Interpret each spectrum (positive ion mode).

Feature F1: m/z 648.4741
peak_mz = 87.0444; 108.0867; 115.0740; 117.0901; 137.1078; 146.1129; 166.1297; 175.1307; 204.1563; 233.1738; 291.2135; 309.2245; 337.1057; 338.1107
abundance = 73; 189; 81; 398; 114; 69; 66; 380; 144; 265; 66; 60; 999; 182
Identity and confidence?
Small ions: 137.1078 C8H13N2+, 87.0444 C4H7O2+. Eluted at 7.8 min.

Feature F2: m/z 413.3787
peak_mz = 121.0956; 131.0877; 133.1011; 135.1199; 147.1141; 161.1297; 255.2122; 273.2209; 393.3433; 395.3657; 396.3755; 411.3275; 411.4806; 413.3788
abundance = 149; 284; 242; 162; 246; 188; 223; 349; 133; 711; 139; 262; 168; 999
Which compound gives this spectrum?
Ion formula C29H49O+; adduct and structure open. Eluted at 7.8 min.

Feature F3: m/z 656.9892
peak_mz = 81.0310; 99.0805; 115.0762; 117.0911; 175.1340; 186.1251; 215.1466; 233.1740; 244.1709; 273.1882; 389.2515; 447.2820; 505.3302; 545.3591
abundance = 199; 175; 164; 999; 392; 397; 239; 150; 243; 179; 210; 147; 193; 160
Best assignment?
Small ions: 117.0911 C6H13O2+, 99.0805 C6H11O+. Eluted at 7.8 min.

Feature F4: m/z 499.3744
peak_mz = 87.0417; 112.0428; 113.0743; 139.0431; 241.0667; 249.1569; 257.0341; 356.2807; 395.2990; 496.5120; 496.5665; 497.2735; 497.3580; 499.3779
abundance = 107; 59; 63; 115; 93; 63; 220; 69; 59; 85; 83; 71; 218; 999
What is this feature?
Ion formula probably C30H52NaO4+. This scan alone may not settle the call. Eluted at 7.9 min.

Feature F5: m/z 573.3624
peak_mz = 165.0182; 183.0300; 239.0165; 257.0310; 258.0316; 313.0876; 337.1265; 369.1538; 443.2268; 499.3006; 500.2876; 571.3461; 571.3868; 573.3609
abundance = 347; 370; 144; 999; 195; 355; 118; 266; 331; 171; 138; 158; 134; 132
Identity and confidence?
Unknown. Eluted at 7.9 min.

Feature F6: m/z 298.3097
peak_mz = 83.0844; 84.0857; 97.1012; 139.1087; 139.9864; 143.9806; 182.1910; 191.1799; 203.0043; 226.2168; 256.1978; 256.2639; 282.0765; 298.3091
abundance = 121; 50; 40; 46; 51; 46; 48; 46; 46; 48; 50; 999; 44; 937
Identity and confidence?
Likely formula C19H39NO ([M+H]+, ion C19H40NO+). Likely class: Fatty Acyls. This scan alone may not settle the call. Confidence 0.92. Eluted at 7.9 min.
Chance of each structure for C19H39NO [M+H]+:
Palmitoylisopropylamide, CCCCCCCCCCCCCCCC(=O)NC(C)C, p=0.30
Hexadecanoic acid propylamide, CCCCCCCCCCCCCCCC(=O)NCCC, p=0.03
something else, p=0.67
Annotated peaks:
97.1012: C7H13+
182.1910: C12H24N+
226.2168: C14H28NO+ (loss of C5H12)
256.2639: C16H34NO+ (loss of C3H6)
298.3091: precursor

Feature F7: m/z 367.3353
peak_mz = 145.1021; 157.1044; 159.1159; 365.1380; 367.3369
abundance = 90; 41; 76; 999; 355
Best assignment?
Ion formula C27H43+; adduct and structure open. This scan alone may not settle the call. Much of the strong signal is not assigned to this ion. Eluted at 7.9 min.

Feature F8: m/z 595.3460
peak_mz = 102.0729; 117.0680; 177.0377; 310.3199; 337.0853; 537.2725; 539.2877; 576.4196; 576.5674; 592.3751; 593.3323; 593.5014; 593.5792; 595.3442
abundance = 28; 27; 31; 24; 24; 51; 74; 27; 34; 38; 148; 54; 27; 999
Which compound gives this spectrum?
Ion formula probably C30H52NaO10+. This ion alone may not settle the call. Eluted at 7.9 min.

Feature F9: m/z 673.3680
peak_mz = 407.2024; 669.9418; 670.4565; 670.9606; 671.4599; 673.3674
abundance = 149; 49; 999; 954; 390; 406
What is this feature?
Ion formula probably C39H54NaO8+. This ion alone may not settle the call. Much of the strong signal is not assigned to this ion. Eluted at 7.9 min.

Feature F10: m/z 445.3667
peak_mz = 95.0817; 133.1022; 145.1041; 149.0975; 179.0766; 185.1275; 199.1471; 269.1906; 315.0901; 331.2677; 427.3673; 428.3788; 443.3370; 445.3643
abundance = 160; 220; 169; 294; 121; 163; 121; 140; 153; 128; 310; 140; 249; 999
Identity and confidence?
Ion formula C29H49O3+; adduct and structure open. This scan alone may not settle the call. Eluted at 7.9 min.

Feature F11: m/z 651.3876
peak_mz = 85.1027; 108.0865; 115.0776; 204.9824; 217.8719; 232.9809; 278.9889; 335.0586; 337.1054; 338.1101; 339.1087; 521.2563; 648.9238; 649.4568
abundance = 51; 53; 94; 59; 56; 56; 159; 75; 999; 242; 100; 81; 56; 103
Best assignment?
Ion formula probably C39H55O8+. Confidence 0.61. Eluted at 7.9 min.
Annotated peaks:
337.1054: C20H17O5+

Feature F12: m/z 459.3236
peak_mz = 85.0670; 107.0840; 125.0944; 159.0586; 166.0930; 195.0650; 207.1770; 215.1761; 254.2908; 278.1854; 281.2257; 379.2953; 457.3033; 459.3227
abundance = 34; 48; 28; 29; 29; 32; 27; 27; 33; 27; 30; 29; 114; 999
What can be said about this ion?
Ion formula probably C30H44NaO2+. This ion alone may not settle the call. Eluted at 8.0 min.

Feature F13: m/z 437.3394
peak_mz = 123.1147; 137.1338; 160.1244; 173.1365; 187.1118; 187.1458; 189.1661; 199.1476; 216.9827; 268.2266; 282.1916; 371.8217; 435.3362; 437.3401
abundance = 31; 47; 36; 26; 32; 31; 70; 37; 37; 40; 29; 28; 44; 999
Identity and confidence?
Ion formula probably C30H45O2+. This scan alone may not settle the call. Eluted at 8.0 min.

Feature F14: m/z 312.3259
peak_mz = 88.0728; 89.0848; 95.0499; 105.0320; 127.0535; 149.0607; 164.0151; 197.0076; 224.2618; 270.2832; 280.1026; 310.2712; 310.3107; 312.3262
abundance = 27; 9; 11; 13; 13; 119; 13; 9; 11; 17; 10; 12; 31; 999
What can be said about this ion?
Ion formula probably C20H42NO+. Eluted at 8.0 min.

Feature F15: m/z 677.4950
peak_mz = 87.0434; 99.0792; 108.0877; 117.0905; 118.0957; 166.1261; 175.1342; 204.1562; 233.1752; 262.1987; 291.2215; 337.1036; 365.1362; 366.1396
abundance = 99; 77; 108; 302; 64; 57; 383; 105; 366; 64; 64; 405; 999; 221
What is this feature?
Ion formula probably C40H69O8+. This scan alone may not settle the call. Eluted at 8.0 min.

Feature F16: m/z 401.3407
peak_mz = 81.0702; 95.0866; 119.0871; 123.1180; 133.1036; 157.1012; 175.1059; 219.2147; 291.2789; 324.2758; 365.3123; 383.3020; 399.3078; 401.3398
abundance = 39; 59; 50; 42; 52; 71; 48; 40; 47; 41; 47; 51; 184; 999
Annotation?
Ion formula probably C27H45O2+. Eluted at 8.1 min.

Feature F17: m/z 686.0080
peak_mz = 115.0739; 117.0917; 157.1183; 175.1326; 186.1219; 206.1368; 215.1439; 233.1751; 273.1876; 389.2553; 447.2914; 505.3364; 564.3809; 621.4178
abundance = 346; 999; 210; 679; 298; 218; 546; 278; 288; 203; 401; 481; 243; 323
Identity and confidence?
Small ions: 117.0917 C6H13O2+. Eluted at 8.1 min.

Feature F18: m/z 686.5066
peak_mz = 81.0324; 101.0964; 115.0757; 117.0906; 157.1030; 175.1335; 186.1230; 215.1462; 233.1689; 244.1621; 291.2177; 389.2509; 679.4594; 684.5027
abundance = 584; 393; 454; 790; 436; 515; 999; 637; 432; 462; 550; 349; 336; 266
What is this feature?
Small ions: 115.0757 C6H11O2+, 101.0964 C6H13O+. Eluted at 8.1 min.

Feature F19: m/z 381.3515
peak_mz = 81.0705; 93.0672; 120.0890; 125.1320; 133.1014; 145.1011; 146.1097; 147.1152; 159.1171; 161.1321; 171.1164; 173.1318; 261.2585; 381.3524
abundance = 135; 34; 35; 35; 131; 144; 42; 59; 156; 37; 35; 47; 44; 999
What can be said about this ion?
Ion formula probably C28H45+. Confidence 0.67. Eluted at 8.1 min.
Annotated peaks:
81.0705: C6H9+
125.1320: C9H17+
133.1014: C10H13+
145.1011: C11H13+
146.1097: C11H14+•
159.1171: C12H15+
161.1321: C12H17+
171.1164: C13H15+
173.1318: C13H17+
261.2585: C19H33+
381.3524: precursor

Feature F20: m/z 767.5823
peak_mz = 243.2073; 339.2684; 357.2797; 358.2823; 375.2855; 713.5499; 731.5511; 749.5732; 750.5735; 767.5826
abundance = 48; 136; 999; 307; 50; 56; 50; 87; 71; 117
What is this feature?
[M+H]+ of C48H78O7; a weak lead is CC(CCC(=O)OC1CCC2(C)C(CCC3C2CC(O)C2(C)C(C(C)CCC(=O)O)CCC32)C1)C1CCC2C3CCC4CC(O)CCC4(C)C3CC(O)C12C or something close to it. Likely class: Steroids and steroid derivatives. Confidence 0.52. Eluted at 8.1 min.
Chance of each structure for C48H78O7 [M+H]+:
CC(CCC(=O)OC1CCC2(C)C(C1)CC(O)C1C2CCC2(C)C(C(C)CCC(=O)O)CCC12)C1CCC2C3C(O)CC4CC(O)CCC4(C)C3CCC12C, p=0.12
CC(CCC(=O)OC1CCC2(C)C(CCC3C2CC(O)C2(C)C(C(C)CCC(=O)O)CCC32)C1)C1CCC2C3CCC4CC(O)CCC4(C)C3CC(O)C12C, p=0.08
CC(CCC(=O)O)C1CCC2C3C(O)CC4CC(OC(=O)CCC(C)C5CCC6C7CCC8CC(O)CCC8(C)C7CC(O)C56C)CCC4(C)C3CCC12C, p=0.03
CC(CCC(=O)OC1CCC2(C)C(C1)CC(O)C1C2CCC2(C)C(C(C)CCC(=O)O)CCC12)C1CCC2C3CC(O)C4CC(O)CCC4(C)C3CCC12C, p=0.03
CC(CCC(=O)OC1CC2CC(O)CCC2(C)C2CCC3(C)C(C(C)CCC(=O)O)CCC3C12)C1CCC2C3C(O)CC4CC(O)CCC4(C)C3CCC12C, p=0.03
something else, p=0.71
Annotated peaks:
339.2684: C24H35O+
357.2797: C24H37O2+
713.5499: C48H73O4+ (loss of 3 H2O)
749.5732: C48H77O6+ (loss of H2O)
767.5826: precursor

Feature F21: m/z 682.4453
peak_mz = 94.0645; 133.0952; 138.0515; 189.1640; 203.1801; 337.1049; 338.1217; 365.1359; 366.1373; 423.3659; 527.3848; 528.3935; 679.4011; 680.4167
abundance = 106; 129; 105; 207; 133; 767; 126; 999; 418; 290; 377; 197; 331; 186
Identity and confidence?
Ion formula probably C44H60NO5+. Confidence 0.69. Eluted at 8.1 min.
Chance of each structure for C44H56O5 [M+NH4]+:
CC1(COC(=O)c2ccccc2)CCC2(C)CCC3(C)C4=CCC5C(C)(CCC(OC(=O)c6ccc(O)cc6)C5(C)C)C4=CCC3(C)C2C1, p=0.20
something else, p=0.80
Annotated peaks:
189.1640: C14H21+
203.1801: C15H23+
337.1049: C20H17O5+
365.1359: C22H21O5+
527.3848: C37H51O2+
528.3935: C37H52O2+•

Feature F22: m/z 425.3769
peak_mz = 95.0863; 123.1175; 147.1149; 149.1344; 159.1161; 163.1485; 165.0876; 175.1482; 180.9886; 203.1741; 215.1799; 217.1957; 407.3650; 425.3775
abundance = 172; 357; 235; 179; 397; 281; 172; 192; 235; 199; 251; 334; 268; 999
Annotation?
Ion formula C30H49O+; adduct and structure open. Eluted at 8.1 min.

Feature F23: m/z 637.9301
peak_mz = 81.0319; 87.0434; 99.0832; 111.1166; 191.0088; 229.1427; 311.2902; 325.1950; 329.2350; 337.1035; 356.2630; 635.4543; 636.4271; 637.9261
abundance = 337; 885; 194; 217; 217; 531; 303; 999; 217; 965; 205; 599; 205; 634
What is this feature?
Small ions: 111.1166 C8H15+, 87.0434 C4H7O2+. Eluted at 8.1 min.

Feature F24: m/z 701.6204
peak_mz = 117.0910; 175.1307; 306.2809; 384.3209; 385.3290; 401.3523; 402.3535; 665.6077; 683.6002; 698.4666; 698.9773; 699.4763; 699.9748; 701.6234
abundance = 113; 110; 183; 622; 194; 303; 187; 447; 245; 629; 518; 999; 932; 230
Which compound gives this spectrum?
Ion formula probably C44H81N2O4+. Eluted at 8.2 min.

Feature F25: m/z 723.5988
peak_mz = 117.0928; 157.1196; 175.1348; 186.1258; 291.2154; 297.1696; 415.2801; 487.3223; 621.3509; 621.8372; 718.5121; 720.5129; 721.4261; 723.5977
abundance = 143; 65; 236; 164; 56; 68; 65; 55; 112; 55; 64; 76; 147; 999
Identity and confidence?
Ion formula probably C44H80N2NaO4+. This ion alone may not settle the call. Eluted at 8.2 min.

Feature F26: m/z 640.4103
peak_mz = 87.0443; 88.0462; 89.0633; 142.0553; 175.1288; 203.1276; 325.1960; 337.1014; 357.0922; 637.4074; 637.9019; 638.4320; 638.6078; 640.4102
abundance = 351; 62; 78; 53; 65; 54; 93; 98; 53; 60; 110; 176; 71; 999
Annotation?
Small ions: 87.0443 C4H7O2+. Eluted at 8.2 min.

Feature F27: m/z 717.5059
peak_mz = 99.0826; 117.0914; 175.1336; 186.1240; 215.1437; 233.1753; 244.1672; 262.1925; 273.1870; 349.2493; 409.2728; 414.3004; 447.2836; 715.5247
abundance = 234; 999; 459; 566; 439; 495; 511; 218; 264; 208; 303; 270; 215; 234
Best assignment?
Small ions: 117.0914 C6H13O2+. Eluted at 8.2 min.

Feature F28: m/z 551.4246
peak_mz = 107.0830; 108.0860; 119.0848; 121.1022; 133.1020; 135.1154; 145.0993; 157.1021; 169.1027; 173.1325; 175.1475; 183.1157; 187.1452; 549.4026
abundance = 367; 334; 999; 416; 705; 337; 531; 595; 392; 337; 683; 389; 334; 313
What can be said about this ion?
Ion formula C40H55O+; adduct and structure open. Eluted at 8.2 min.

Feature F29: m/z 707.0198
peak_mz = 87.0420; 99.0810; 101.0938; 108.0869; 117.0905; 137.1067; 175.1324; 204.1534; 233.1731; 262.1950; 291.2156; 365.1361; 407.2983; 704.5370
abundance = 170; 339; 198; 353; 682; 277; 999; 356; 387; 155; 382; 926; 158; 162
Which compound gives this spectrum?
Small ions: 137.1067 C8H13N2+, 99.0810 C6H11O+. Eluted at 8.2 min.

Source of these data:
Organism: Homo sapiens
Mass spectrometer: maXis
Preparation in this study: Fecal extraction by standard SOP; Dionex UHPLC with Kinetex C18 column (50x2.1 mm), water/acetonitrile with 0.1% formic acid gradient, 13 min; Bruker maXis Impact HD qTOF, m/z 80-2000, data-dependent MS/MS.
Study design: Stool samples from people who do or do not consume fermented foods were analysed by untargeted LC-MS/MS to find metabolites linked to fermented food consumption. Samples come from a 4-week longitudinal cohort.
Run details: material: feces
Data set: Danone fermentation study
